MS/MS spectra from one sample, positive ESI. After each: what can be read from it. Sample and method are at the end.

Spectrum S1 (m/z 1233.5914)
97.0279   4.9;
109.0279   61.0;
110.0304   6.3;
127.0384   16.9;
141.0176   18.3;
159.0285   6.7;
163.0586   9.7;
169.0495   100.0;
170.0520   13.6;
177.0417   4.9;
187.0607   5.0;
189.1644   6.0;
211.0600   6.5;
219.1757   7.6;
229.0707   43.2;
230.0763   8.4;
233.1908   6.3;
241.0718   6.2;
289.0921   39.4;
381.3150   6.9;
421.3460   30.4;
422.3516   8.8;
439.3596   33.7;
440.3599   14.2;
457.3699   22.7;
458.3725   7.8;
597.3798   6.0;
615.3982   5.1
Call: C59H93O27+; most likely C59H92O27 as [M+H]+. No structure assigned. Class: Organooxygen compounds. Confidence 0.90. tR 287 s.
Candidates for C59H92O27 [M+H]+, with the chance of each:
CC(=O)OCC1OC(OC2C(O)COC(OC3C(O)C(C)(C)CC4C5=CCC6C7(C)CCC(OC8OC(C(=O)O)C(O)C(O)C8OC8OC(CO)C(O)C(O)C8O)C(C)(CO)C7CCC6(C)C5(C)CCC43C)C2O)C(O)C(OC(C)=O)C1OC(C)=O (in silico) 0.12
CC(=O)OCC1OC(OC2C(O)COC(OC3C(O)C(C)(C)CC4C5=CCC6C7(C)CCC(OC8OC(C(=O)O)C(O)C(O)C8OC8OC(CO)C(O)C(O)C8O)C(C)(CO)C7CCC6(C)C5(C)CCC43C)C2O)C(OC(C)=O)C(OC(C)=O)C1O (in silico) 0.05
none of these 0.83
Peak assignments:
421.3460 = C30H45O+
381.3150 = C27H41O+
289.0921 = C12H17O8+
229.0707 = C10H13O6+
211.0600 = C10H11O5+
169.0495 = C8H9O4+
159.0285 = C6H7O5+
141.0176 = C6H5O4+
127.0384 = C6H7O3+
109.0279 = C6H5O2+
97.0279 = C5H5O2+

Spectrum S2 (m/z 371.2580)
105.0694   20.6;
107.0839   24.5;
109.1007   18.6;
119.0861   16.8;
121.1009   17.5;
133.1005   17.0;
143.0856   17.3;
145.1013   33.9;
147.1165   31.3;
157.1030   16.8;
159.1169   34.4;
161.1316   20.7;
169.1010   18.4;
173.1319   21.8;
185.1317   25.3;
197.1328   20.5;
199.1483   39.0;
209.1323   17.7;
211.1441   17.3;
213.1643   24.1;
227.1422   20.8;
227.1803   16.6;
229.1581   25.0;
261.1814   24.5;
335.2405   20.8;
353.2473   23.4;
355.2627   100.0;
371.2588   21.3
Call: The ion is C24H35O3+. May be an in-source fragment. Confidence 1.00. tR 296 s.
Peak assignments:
371.2588 = C24H35O3+ precursor
353.2473 = C24H33O2+
229.1581 = C16H21O+
227.1422 = C16H19O+
209.1323 = C16H17+
199.1483 = C15H19+
197.1328 = C15H17+
185.1317 = C14H17+
173.1319 = C13H17+
169.1010 = C13H13+
161.1316 = C12H17+
159.1169 = C12H15+
147.1165 = C11H15+
145.1013 = C11H13+
143.0856 = C11H11+
133.1005 = C10H13+
121.1009 = C9H13+
119.0861 = C9H11+
109.1007 = C8H13+
105.0694 = C8H9+

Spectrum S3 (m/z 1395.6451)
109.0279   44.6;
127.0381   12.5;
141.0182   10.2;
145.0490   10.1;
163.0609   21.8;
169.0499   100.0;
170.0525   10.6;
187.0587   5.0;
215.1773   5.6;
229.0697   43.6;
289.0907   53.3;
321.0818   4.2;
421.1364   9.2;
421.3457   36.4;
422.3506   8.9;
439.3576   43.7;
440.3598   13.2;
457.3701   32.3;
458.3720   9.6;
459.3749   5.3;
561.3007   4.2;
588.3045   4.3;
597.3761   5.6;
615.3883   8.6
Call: By mass alone: 141.0182 C6H5O4+, 109.0279 C6H5O2+. Formula: undetermined. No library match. tR 277 s.

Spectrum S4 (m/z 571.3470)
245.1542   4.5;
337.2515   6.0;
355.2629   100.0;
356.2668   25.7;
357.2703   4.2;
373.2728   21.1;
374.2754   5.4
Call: The ion is C30H51O10+. Some main peaks are unassigned, so the spectrum may be mixed. tR 282 s.

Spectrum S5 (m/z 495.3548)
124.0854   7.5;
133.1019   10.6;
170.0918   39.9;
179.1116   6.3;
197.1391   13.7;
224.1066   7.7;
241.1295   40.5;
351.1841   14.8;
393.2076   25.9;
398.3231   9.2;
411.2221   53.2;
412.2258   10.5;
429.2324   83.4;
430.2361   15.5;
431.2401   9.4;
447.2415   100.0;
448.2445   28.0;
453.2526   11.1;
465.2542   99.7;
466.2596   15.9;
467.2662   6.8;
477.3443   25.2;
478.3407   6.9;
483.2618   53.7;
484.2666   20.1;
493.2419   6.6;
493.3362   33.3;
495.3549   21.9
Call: The ion is C26H47N4O5+. A better scan would help confirm this. Some main peaks are unassigned, so the spectrum may be mixed. tR 288 s.

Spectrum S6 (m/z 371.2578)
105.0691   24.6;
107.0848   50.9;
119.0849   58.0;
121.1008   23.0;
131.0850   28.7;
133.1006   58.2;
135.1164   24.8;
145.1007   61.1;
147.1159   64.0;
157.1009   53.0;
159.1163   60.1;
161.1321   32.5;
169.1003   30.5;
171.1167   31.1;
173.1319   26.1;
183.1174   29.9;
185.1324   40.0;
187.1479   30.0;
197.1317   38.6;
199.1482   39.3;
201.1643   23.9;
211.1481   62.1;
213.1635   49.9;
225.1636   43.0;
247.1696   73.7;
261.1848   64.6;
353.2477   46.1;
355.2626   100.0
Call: The ion is C24H35O3+. Class: Steroids and steroid derivatives. Confidence 1.00. tR 279 s.
Peak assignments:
353.2477 = C24H33O2+
261.1848 = C17H25O2+
247.1696 = C16H23O2+
225.1636 = C17H21+
213.1635 = C16H21+
211.1481 = C16H19+
199.1482 = C15H19+
197.1317 = C15H17+
187.1479 = C14H19+
185.1324 = C14H17+
173.1319 = C13H17+
171.1167 = C13H15+
169.1003 = C13H13+
161.1321 = C12H17+
159.1163 = C12H15+
157.1009 = C12H13+
147.1159 = C11H15+
145.1007 = C11H13+
135.1164 = C10H15+
133.1006 = C10H13+
131.0850 = C10H11+
121.1008 = C9H13+
119.0849 = C9H11+
107.0848 = C8H11+
105.0691 = C8H9+

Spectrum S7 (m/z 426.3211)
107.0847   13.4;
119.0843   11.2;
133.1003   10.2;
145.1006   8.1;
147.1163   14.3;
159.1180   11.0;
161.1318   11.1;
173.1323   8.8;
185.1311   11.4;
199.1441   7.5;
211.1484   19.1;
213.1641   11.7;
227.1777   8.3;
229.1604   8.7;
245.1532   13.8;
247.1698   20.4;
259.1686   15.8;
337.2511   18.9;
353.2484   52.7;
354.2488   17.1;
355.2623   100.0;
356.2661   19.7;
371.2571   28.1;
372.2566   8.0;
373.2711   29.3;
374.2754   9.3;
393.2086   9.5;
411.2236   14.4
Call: [M+NH4]+ of C24H40O5; probably cholic acid, CC(CCC(=O)O)C1CCC2C3C(O)CC4CC(O)CCC4(C)C3CC(O)C12C or a near isomer. tR 289 s.

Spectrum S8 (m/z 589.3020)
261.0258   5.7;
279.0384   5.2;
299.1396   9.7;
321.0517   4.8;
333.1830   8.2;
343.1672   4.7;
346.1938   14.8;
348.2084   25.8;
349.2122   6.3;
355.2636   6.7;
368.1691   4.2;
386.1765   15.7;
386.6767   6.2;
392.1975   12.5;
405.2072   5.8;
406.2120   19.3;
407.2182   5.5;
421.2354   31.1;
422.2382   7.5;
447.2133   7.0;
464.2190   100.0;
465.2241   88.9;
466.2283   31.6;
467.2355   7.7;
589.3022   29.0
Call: C33H41N4O6+; most likely C33H40N4O6 as [M+H]+. No structure assigned. Confidence 0.86. tR 277 s.
Candidates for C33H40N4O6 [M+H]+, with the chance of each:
CC=C1C(=CC2=NC(=Cc3[nH]c(CC4NC(=O)C(CC)=C4C)c(C)c3CCC(=O)O)C(CCC(=O)O)=C2C)NC(=O)C1C (in silico) 0.13
none of these 0.87
Peak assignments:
589.3022 = C33H41N4O6+ precursor
464.2190 = C31H30NO3+
421.2354 = C27H33O4+
406.2120 = C24H28N3O3+
348.2084 = C24H28O2+•

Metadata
Species: Acinonyx jubatus
MS platform: maXis
Preparation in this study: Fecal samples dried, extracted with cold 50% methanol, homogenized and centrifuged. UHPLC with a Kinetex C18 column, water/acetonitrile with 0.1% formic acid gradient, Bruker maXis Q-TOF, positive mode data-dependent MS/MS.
Run details: material: feces; treatment: diet transition phase 3; extract: 50% methanol; method: C18 UHPLC, maXis Q-TOF, positive mode
Title: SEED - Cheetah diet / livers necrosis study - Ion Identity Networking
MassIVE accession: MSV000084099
